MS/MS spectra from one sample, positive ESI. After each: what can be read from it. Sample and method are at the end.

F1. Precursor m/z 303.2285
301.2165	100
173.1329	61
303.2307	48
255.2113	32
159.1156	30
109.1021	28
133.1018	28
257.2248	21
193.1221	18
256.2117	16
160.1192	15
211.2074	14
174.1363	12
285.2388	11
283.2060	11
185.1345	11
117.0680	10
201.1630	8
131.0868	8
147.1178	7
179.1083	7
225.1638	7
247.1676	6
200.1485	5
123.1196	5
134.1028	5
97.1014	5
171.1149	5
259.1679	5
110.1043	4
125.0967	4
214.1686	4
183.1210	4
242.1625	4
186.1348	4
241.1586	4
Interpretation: Best ion formula, uncertain: C20H31O2+. Retention 392 s.
Annotated peaks: 97.1014: C7H13+ | 109.1021: C8H13+ | 117.0680: C9H9+ | 125.0967: C8H13O+ | 131.0868: C10H11+ | 133.1018: C10H13+ | 147.1178: C11H15+ | 159.1156: C12H15+ | 171.1149: C13H15+ | 173.1329: C13H17+ | 179.1083: C11H15O2+ | 193.1221: C12H17O2+ | 201.1630: C15H21+ | 211.2074: C14H27O+ loss of C6H4O | 225.1638: C17H21+ loss of C3H10O2 | 247.1676: C16H23O2+ loss of C4H8 | 255.2113: C19H27+ loss of CH4O2 | 257.2248: C19H29+ loss of CH2O2 | 259.1679: C17H23O2+ loss of C3H8 | 303.2307: C20H31O2+ (precursor)

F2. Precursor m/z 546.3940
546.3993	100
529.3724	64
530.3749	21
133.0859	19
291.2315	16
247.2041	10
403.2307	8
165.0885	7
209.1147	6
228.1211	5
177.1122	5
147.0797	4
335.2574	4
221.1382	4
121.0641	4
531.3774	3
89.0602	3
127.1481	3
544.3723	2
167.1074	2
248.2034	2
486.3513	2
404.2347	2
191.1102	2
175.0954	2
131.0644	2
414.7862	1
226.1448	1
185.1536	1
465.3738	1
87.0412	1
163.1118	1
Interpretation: [M+NH4]+ of C29H52O8; a weak lead is CCCCCCCCCc1ccc(OCCOCCOCCOCCOCCOCCOCCO)cc1 or something close to it. Retention 392 s.
Structure candidates for C29H52O8 [M+NH4]+, most likely first: 0.21 CCCCCCC(C)(C)c1ccc(OCCOCCOCCOCCOCCOCCOCCO)cc1 | 0.12 CCCCCCCCCc1ccc(OCCOCCOCCOCCOCCOCCOCCO)cc1 | 0.67 something else
Annotated peaks: 121.0641: C8H9O+ | 127.1481: C9H19+ | 147.0797: C10H11O+ | 209.1147: C12H17O3+ | 228.1211: C11H18NO4+ | 247.2041: C17H27O+ | 291.2315: C19H31O2+ | 403.2307: C20H35O8+ | 529.3724: C29H53O8+ loss of NH3 | 546.3993: C29H56NO8+ (precursor)

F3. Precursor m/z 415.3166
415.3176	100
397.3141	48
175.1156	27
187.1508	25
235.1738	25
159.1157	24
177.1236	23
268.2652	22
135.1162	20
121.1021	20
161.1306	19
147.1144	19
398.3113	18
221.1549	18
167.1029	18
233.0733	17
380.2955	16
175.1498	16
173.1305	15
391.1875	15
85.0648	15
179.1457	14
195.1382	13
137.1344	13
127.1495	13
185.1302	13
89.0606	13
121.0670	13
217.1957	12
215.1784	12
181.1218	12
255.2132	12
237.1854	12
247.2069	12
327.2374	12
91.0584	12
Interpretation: Best ion formula, uncertain: C27H43O3+. This scan alone may not settle the call. Retention 385 s.
Annotated peaks: 85.0648: C5H9O+ | 121.1021: C9H13+ | 127.1495: C9H19+ | 135.1162: C10H15+ | 159.1157: C12H15+ | 161.1306: C12H17+ | 173.1305: C13H17+ | 175.1498: C13H19+ | 181.1218: C11H17O2+ | 185.1302: C14H17+ | 195.1382: C12H19O2+ | 215.1784: C16H23+ | 217.1957: C16H25+ | 221.1549: C14H21O2+ | 237.1854: C15H25O2+ | 247.2069: C17H27O+ | 255.2132: C19H27+ | 397.3141: C27H41O2+ loss of H2O | 415.3176: C27H43O3+ (precursor)

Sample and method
Source: Homo sapiens
Instrument: maXis
Preparation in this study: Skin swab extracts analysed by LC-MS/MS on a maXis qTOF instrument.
Run details: material: skin swab extract
Data set: skin swabs
